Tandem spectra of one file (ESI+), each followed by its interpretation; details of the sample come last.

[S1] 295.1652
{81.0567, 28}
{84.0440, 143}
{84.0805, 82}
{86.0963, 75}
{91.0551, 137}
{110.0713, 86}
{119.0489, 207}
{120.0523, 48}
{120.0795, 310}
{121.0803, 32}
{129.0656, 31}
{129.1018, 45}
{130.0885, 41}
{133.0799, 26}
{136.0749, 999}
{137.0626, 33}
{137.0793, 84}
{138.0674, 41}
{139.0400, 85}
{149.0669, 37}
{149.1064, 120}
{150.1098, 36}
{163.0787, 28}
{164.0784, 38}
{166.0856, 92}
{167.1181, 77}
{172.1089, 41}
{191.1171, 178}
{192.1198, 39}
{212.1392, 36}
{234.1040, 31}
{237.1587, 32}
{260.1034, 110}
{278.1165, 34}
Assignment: [M+H]+ of C15H22N2O4; probably H-Tyr-Leu-OH, CC(C)CC(NC(=O)C(N)Cc1ccc(O)cc1)C(=O)O or a near isomer. Eluted at 1.5 min.
Peak assignments: 191.1171 C11H15N2O+; 167.1181 C9H15N2O+; 166.0856 C9H12NO2+; 149.1064 C9H13N2+; 136.0749 C8H10NO+; 129.1018 C6H13N2O+; 119.0489 C8H7O+; 86.0963 C5H12N+; 84.0805 C5H10N+; 84.0440 C4H6NO+

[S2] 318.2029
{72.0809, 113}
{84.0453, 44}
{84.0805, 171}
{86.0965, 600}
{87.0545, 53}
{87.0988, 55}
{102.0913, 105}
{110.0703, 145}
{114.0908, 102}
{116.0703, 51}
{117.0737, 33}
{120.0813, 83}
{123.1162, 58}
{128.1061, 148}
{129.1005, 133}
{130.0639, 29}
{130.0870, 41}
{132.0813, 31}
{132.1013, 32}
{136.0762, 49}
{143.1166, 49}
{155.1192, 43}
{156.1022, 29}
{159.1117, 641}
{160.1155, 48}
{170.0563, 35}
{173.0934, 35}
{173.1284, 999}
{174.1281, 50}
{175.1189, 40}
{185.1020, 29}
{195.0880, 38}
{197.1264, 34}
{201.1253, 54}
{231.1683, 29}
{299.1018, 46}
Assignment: [M+H]+ of C14H27N3O5; a weak lead is Ser-Val-Leu, CC(C)CC(NC(=O)C(NC(=O)C(N)CO)C(C)C)C(=O)O or something close to it. Likely class: Carboxylic acids and derivatives. Eluted at 2.3 min.
Chance of each structure for C14H27N3O5 [M+H]+: Ser-Val-Ile, CCC(C)C(NC(=O)C(NC(=O)C(N)CO)C(C)C)C(=O)O (0.20); Ser-Val-Leu, CC(C)CC(NC(=O)C(NC(=O)C(N)CO)C(C)C)C(=O)O (0.15); Ser-Leu-Val, CC(C)CC(NC(=O)C(N)CO)C(=O)NC(C(=O)O)C(C)C (0.07); none of these (0.58)
Peak assignments: 174.1281 C12H16N+; 173.1284 C8H17N2O2+; 159.1117 C7H15N2O2+; 143.1166 C7H15N2O+; 136.0762 C8H10NO+; 129.1005 C6H13N2O+; 128.1061 C7H14NO+; 123.1162 C9H15+; 116.0703 C5H10NO2+; 114.0908 C6H12NO+; 110.0703 C5H8N3+; 102.0913 C5H12NO+; 87.0545 C3H7N2O+; 86.0965 C5H12N+; 84.0805 C5H10N+; 72.0809 C4H10N+

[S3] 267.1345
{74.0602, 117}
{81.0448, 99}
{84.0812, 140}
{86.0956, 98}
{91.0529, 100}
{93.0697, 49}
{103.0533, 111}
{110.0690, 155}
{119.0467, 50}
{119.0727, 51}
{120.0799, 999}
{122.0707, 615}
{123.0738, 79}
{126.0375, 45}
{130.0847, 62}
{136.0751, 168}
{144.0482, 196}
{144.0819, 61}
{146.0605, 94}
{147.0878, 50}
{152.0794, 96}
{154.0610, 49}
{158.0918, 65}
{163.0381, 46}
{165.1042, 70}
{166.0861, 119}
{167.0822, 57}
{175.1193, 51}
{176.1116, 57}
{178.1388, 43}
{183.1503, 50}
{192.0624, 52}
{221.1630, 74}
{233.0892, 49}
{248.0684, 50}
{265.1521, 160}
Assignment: [M+H]+ of C13H18N2O4; a weak lead is H-Thr-Phe-OH, CC(O)C(N)C(=O)NC(Cc1ccccc1)C(=O)O or something close to it. Eluted at 0.9 min.
Chance of each structure for C13H18N2O4 [M+H]+: H-Thr-Phe-OH, CC(O)C(N)C(=O)NC(Cc1ccccc1)C(=O)O (0.24); none of these (0.76)
Peak assignments: 166.0861 C9H12NO2+; 163.0381 C9H7O3+; 146.0605 C9H8NO+; 136.0751 C8H10NO+; 130.0847 C6H12NO2+; 103.0533 C8H7+; 93.0697 C7H9+; 91.0529 C7H7+; 86.0956 C5H12N+; 84.0812 C5H10N+; 81.0448 C4H5N2+; 74.0602 C3H8NO+

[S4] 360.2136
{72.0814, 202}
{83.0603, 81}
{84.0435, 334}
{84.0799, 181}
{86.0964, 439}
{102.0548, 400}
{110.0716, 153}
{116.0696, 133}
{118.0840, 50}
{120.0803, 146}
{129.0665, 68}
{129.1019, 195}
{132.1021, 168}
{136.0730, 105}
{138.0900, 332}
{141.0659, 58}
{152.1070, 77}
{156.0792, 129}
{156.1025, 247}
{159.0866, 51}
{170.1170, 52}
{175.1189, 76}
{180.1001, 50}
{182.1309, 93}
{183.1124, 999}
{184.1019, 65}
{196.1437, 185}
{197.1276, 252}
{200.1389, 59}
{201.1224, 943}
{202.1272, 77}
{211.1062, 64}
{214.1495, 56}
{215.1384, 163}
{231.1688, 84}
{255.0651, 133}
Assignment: [M+H]+ of C16H29N3O6; a weak lead is Glu-Val-Leu, CC(C)CC(NC(=O)C(NC(=O)C(N)CCC(=O)O)C(C)C)C(=O)O or something close to it. Eluted at 2.3 min.
Chance of each structure for C16H29N3O6 [M+H]+: Glu-Val-Leu, CC(C)CC(NC(=O)C(NC(=O)C(N)CCC(=O)O)C(C)C)C(=O)O (0.11); Glu-Leu-Val, CC(C)CC(NC(=O)C(N)CCC(=O)O)C(=O)NC(C(=O)O)C(C)C (0.09); Glu-Val-Ile, CCC(C)C(NC(=O)C(NC(=O)C(N)CCC(=O)O)C(C)C)C(=O)O (0.04); Glu-Ile-Val, CCC(C)C(NC(=O)C(N)CCC(=O)O)C(=O)NC(C(=O)O)C(C)C (0.04); none of these (0.72)
Peak assignments: 231.1688 C11H23N2O3+; 215.1384 C10H19N2O3+; 211.1062 C10H15N2O3+; 201.1224 C9H17N2O3+; 200.1389 C9H18N3O2+; 197.1276 C10H17N2O2+; 196.1437 C10H18N3O+; 183.1124 C9H15N2O2+; 180.1001 C10H14NO2+; 170.1170 C9H16NO2+; 156.0792 C11H10N+; 152.1070 C9H14NO+; 141.0659 C6H9N2O2+; 138.0900 C8H12NO+; 132.1021 C6H14NO2+; 129.1019 C6H13N2O+; 116.0696 C5H10NO2+; 110.0716 C5H8N3+; 102.0548 C4H8NO2+; 86.0964 C5H12N+; 84.0799 C5H10N+; 84.0435 C4H6NO+; 83.0603 C4H7N2+; 72.0814 C4H10N+

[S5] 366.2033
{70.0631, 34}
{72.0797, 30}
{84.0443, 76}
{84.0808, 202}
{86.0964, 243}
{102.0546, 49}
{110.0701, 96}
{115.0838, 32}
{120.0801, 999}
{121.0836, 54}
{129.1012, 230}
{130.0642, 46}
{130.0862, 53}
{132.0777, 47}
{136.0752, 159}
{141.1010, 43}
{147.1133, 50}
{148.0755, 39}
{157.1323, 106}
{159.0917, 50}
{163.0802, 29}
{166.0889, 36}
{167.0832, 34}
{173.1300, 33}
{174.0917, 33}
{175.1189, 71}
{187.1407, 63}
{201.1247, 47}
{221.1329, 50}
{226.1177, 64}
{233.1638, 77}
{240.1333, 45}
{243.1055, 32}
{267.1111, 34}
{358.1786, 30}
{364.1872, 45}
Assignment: Likely formula C18H27N3O5 ([M+H]+, ion C18H28N3O5+). Likely class: Polypeptides. Eluted at 2.4 min.
Chance of each structure for C18H27N3O5 [M+H]+: Leu-Phe-Ser, CC(C)CC(N)C(=O)NC(Cc1ccccc1)C(=O)NC(CO)C(=O)O (0.15); Leu-Ser-Phe, CC(C)CC(N)C(=O)NC(CO)C(=O)NC(Cc1ccccc1)C(=O)O (0.04); none of these (0.81)
Peak assignments: 240.1333 C11H18N3O3+; 233.1638 C14H21N2O+; 226.1177 C10H16N3O3+; 221.1329 C17H17+; 159.0917 C10H11N2+; 157.1323 C8H17N2O+; 147.1133 C6H15N2O2+; 141.1010 C7H13N2O+; 136.0752 C8H10NO+; 130.0862 C6H12NO2+; 130.0642 C9H8N+; 129.1012 C6H13N2O+; 110.0701 C5H8N3+; 102.0546 C4H8NO2+; 86.0964 C5H12N+; 84.0808 C5H10N+; 84.0443 C4H6NO+

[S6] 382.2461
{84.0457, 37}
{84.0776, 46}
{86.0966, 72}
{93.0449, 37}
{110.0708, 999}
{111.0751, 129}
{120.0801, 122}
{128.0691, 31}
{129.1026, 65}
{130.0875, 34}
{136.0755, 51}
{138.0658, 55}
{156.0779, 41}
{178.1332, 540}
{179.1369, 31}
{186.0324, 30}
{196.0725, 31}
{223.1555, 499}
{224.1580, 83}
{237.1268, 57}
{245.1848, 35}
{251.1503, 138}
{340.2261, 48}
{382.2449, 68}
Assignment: [M+H]+ of C18H31N5O4; a weak lead is CCC(C)C(NC(=O)C(NC(=O)C(N)Cc1cnc[nH]1)C(C)CC)C(=O)O or something close to it. Eluted at 1.8 min.
Chance of each structure for C18H31N5O4 [M+H]+: CC(C)CC(NC(=O)C(CC(C)C)NC(=O)C(N)Cc1cnc[nH]1)C(=O)O (0.16); CCC(C)C(NC(=O)C(CC(C)C)NC(=O)C(N)Cc1cnc[nH]1)C(=O)O (0.08); CCC(C)C(NC(=O)C(NC(=O)C(N)Cc1cnc[nH]1)C(C)CC)C(=O)O (0.08); CCC(C)C(NC(=O)C(N)Cc1cnc[nH]1)C(=O)NC(CC(C)C)C(=O)O (0.06); none of these (0.62)
Peak assignments: 382.2449 C18H32N5O4+ (precursor); 251.1503 C12H19N4O2+; 178.1332 C10H16N3+; 138.0658 C6H8N3O+; 136.0755 C8H10NO+; 129.1026 C6H13N2O+; 110.0708 C5H8N3+; 86.0966 C5H12N+

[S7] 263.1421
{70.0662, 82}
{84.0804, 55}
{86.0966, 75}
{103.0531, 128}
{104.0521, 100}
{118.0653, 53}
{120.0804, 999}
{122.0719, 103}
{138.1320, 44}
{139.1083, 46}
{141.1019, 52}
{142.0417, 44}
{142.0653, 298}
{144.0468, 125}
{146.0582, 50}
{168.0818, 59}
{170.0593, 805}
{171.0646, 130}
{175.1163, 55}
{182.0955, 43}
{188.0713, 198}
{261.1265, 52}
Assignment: Low-mass fragments fit 86.0966 C5H12N+, 84.0804 C5H10N+. No formula scored well. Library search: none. Eluted at 1.8 min.

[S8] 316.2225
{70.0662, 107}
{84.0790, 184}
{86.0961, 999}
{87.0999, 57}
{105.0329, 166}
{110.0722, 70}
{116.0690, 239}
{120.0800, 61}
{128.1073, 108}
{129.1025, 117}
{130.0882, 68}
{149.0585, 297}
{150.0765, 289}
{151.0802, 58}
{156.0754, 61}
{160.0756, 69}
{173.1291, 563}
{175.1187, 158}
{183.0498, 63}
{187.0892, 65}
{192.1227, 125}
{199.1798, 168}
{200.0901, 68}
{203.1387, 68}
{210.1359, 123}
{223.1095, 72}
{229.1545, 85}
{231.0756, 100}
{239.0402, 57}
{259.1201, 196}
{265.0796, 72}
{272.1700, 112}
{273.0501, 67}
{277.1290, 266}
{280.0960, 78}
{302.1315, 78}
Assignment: Likely formula C15H29N3O4 ([M+H]+, ion C15H30N3O4+). This scan alone may not settle the call. Eluted at 1.8 min.
Peak assignments: 229.1545 C11H21N2O3+; 210.1359 C11H18N2O2+•; 203.1387 C9H19N2O3+; 200.0901 C9H14NO4+; 199.1798 C11H23N2O+; 192.1227 C8H18NO4+; 160.0756 C10H10NO+; 156.0754 C6H10N3O2+; 150.0765 C5H12NO4+; 149.0585 C9H9O2+; 129.1025 C6H13N2O+; 128.1073 C7H14NO+; 116.0690 C5H10NO2+; 105.0329 C7H5O+; 86.0961 C5H12N+

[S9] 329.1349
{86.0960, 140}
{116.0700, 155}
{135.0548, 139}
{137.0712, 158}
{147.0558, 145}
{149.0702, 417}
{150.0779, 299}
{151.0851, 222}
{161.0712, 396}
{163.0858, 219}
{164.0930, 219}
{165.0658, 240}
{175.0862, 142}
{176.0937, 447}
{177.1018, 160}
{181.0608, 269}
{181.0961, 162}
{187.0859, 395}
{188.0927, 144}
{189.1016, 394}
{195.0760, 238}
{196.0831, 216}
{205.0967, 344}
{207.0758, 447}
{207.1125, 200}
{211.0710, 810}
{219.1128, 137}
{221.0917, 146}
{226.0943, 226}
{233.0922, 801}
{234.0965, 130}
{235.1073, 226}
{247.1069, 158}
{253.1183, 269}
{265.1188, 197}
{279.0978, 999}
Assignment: Likely calcium adduct ion: CaC10H27NO8+. Eluted at 2.3 min.

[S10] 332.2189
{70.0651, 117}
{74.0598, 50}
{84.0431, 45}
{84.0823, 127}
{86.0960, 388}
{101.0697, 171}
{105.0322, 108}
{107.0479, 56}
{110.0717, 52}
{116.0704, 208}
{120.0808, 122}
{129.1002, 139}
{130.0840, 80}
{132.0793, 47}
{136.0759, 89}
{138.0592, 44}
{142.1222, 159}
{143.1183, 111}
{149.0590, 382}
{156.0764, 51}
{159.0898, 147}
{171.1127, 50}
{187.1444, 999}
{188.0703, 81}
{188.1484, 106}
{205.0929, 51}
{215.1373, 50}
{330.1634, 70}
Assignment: Likely formula C15H29N3O5 ([M+H]+, ion C15H30N3O5+). Eluted at 1.9 min.
Chance of each structure for C15H29N3O5 [M+H]+: Thr-Ile-Val, CCC(C)C(NC(=O)C(N)C(C)O)C(=O)NC(C(=O)O)C(C)C (0.10); Thr-Leu-Val, CC(C)CC(NC(=O)C(N)C(C)O)C(=O)NC(C(=O)O)C(C)C (0.05); none of these (0.85)
Peak assignments: 215.1373 C10H19N2O3+; 187.1444 C9H19N2O2+; 171.1127 C8H15N2O2+; 159.0898 C10H11N2+; 156.0764 C6H10N3O2+; 149.0590 C9H9O2+; 143.1183 C7H15N2O+; 142.1222 C8H16NO+; 136.0759 C8H10NO+; 132.0793 C9H10N+; 116.0704 C5H10NO2+; 110.0717 C5H8N3+; 107.0479 C7H7O+; 105.0322 C7H5O+; 101.0697 C4H9N2O+; 86.0960 C5H12N+; 84.0431 C4H6NO+; 74.0598 C3H8NO+; 70.0651 C4H8N+

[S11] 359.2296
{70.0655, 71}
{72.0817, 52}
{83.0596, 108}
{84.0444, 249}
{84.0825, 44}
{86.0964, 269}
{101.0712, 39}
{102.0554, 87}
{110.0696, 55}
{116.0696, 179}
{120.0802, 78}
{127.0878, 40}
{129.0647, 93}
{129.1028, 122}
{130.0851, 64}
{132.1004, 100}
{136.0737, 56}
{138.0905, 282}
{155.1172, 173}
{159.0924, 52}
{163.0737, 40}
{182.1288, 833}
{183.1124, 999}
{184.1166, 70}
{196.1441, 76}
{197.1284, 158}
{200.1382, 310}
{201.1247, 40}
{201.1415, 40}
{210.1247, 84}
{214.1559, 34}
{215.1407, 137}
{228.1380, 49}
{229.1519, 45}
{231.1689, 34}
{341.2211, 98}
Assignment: [M+H]+ of C16H30N4O5; a weak lead is Gln-Val-Leu, CC(C)CC(NC(=O)C(NC(=O)C(N)CCC(N)=O)C(C)C)C(=O)O or something close to it. Eluted at 2.1 min.
Chance of each structure for C16H30N4O5 [M+H]+: Gln-Val-Leu, CC(C)CC(NC(=O)C(NC(=O)C(N)CCC(N)=O)C(C)C)C(=O)O (0.37); Gln-Val-Ile, CCC(C)C(NC(=O)C(NC(=O)C(N)CCC(N)=O)C(C)C)C(=O)O (0.11); none of these (0.52)
Peak assignments: 228.1380 C15H18NO+; 200.1382 C9H18N3O2+; 197.1284 C10H17N2O2+; 196.1441 C10H18N3O+; 183.1124 C9H15N2O2+; 182.1288 C9H16N3O+; 163.0737 C10H11O2+; 155.1172 C8H15N2O+; 138.0905 C8H12NO+; 132.1004 C6H14NO2+; 130.0851 C6H12NO2+; 129.1028 C6H13N2O+; 129.0647 C5H9N2O2+; 116.0696 C5H10NO2+; 102.0554 C4H8NO2+; 86.0964 C5H12N+; 84.0444 C4H6NO+; 83.0596 C4H7N2+; 70.0655 C4H8N+

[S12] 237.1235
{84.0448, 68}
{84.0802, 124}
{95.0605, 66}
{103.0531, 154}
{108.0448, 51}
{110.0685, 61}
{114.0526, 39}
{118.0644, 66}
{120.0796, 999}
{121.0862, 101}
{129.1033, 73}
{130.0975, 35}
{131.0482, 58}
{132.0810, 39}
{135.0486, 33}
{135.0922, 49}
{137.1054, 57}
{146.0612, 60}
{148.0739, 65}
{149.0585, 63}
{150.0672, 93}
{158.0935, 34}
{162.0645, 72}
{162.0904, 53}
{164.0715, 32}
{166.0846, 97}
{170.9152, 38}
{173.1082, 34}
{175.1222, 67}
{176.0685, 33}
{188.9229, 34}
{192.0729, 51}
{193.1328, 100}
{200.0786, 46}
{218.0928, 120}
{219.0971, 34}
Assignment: Likely formula C12H16N2O3 ([M+H]+, ion C12H17N2O3+). Eluted at 0.9 min.
Chance of each structure for C12H16N2O3 [M+H]+: beta-Ala-Phe, NCCC(=O)NC(Cc1ccccc1)C(=O)O (0.36); Ala-phe, CC(N)C(=O)NC(Cc1ccccc1)C(=O)O (0.08); none of these (0.56)
Peak assignments: 193.1328 C11H17N2O+; 175.1222 C11H15N2+; 166.0846 C9H12NO2+; 162.0904 C10H12NO+; 149.0585 C9H9O2+; 148.0739 C9H10NO+; 135.0922 C8H11N2+; 131.0482 C9H7O+; 121.0862 C5H13O3+; 118.0644 C8H8N+; 108.0448 C6H6NO+; 103.0531 C8H7+; 95.0605 C5H7N2+; 84.0802 C5H10N+; 84.0448 C4H6NO+

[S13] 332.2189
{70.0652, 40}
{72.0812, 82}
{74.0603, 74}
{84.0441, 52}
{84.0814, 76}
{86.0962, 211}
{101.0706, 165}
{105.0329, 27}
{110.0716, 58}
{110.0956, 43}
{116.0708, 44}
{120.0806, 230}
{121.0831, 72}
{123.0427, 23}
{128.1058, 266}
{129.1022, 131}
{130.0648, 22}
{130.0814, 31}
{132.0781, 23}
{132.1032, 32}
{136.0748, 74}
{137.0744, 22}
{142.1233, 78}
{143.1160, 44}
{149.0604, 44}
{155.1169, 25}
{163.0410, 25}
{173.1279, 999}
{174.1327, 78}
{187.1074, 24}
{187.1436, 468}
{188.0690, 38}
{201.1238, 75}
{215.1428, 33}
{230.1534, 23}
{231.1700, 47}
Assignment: Likely formula C15H29N3O5 ([M+H]+, ion C15H30N3O5+). Eluted at 2.2 min.
Chance of each structure for C15H29N3O5 [M+H]+: Thr-Val-Ile, CCC(C)C(NC(=O)C(NC(=O)C(N)C(C)O)C(C)C)C(=O)O (0.19); Thr-Val-Leu, CC(C)CC(NC(=O)C(NC(=O)C(N)C(C)O)C(C)C)C(=O)O (0.17); none of these (0.64)
Peak assignments: 231.1700 C11H23N2O3+; 201.1238 C9H17N2O3+; 187.1436 C9H19N2O2+; 173.1279 C8H17N2O2+; 136.0748 C8H10NO+; 129.1022 C6H13N2O+; 128.1058 C7H14NO+; 116.0708 C5H10NO2+; 110.0956 C7H12N+; 110.0716 C5H8N3+; 101.0706 C4H9N2O+; 86.0962 C5H12N+; 84.0814 C5H10N+; 84.0441 C4H6NO+; 74.0603 C3H8NO+; 72.0812 C4H10N+; 70.0652 C4H8N+

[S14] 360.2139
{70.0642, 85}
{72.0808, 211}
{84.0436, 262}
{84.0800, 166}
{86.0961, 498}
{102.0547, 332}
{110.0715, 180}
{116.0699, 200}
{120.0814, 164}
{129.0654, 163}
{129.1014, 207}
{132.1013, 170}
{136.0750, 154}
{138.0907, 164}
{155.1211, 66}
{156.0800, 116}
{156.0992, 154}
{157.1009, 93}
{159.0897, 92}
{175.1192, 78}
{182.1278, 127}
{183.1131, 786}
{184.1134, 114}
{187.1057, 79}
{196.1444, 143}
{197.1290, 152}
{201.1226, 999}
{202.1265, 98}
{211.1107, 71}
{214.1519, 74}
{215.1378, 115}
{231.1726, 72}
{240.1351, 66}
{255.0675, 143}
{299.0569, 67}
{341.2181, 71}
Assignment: [M+H]+ of C16H29N3O6; a weak lead is Glu-Val-Leu, CC(C)CC(NC(=O)C(NC(=O)C(N)CCC(=O)O)C(C)C)C(=O)O or something close to it. Eluted at 2.3 min.
Chance of each structure for C16H29N3O6 [M+H]+: Glu-Val-Leu, CC(C)CC(NC(=O)C(NC(=O)C(N)CCC(=O)O)C(C)C)C(=O)O (0.11); Glu-Leu-Val, CC(C)CC(NC(=O)C(N)CCC(=O)O)C(=O)NC(C(=O)O)C(C)C (0.09); Glu-Val-Ile, CCC(C)C(NC(=O)C(NC(=O)C(N)CCC(=O)O)C(C)C)C(=O)O (0.04); Glu-Ile-Val, CCC(C)C(NC(=O)C(N)CCC(=O)O)C(=O)NC(C(=O)O)C(C)C (0.04); none of these (0.72)
Peak assignments: 215.1378 C10H19N2O3+; 211.1107 C15H15O+; 201.1226 C9H17N2O3+; 197.1290 C10H17N2O2+; 196.1444 C10H18N3O+; 187.1057 C8H15N2O3+; 183.1131 C9H15N2O2+; 182.1278 C9H16N3O+; 157.1009 C12H13+; 156.0800 C11H10N+; 138.0907 C8H12NO+; 136.0750 C8H10NO+; 132.1013 C6H14NO2+; 129.1014 C6H13N2O+; 129.0654 C5H9N2O2+; 116.0699 C5H10NO2+; 110.0715 C5H8N3+; 102.0547 C4H8NO2+; 86.0961 C5H12N+; 84.0800 C5H10N+; 84.0436 C4H6NO+; 72.0808 C4H10N+; 70.0642 C4H8N+

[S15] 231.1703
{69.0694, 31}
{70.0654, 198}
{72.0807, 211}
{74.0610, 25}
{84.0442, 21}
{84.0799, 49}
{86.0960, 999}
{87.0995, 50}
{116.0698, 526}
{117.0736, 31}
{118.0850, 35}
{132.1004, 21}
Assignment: [M+H]+ of C11H22N2O3; a weak lead is H-Ile-Val-OH, CCC(C)C(N)C(=O)NC(C(=O)O)C(C)C or something close to it. Eluted at 0.9 min.
Chance of each structure for C11H22N2O3 [M+H]+: H-Ile-Val-OH, CCC(C)C(N)C(=O)NC(C(=O)O)C(C)C (0.11); Leucylvaline, CC(C)CC(N)C(=O)NC(C(=O)O)C(C)C (0.09); none of these (0.80)
Peak assignments: 116.0698 C5H10NO2+; 86.0960 C5H12N+; 84.0799 C5H10N+; 72.0807 C4H10N+; 70.0654 C4H8N+

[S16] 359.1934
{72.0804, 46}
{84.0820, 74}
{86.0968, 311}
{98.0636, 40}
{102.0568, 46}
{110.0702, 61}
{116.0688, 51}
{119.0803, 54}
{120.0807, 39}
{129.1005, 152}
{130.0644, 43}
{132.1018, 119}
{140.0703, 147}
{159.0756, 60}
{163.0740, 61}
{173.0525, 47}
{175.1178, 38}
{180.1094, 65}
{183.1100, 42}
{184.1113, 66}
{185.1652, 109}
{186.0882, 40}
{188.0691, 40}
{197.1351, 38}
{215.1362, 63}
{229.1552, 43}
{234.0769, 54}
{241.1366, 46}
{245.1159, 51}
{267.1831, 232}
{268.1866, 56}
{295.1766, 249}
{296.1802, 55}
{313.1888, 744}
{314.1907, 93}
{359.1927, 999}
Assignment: Neutral losses: CH2O2 + H2O to 295.1766. Low-mass fragments fit 159.0756 C6H11N2O3+, 132.1018 C6H14NO2+, 130.0644 C9H8N+, 119.0803 C4H11N2O2+, 110.0702 C5H8N3+, 86.0968 C5H12N+, 72.0804 C4H10N+. No formula scored well. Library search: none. Eluted at 1.0 min.

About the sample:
Species: Homo sapiens
Instrument: maXis
Study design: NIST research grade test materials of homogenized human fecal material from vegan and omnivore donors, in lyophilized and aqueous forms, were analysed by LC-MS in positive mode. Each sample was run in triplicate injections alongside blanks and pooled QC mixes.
This injection: material: homogenized human fecal material; method: positive polarity, maXis Q-TOF
Dataset: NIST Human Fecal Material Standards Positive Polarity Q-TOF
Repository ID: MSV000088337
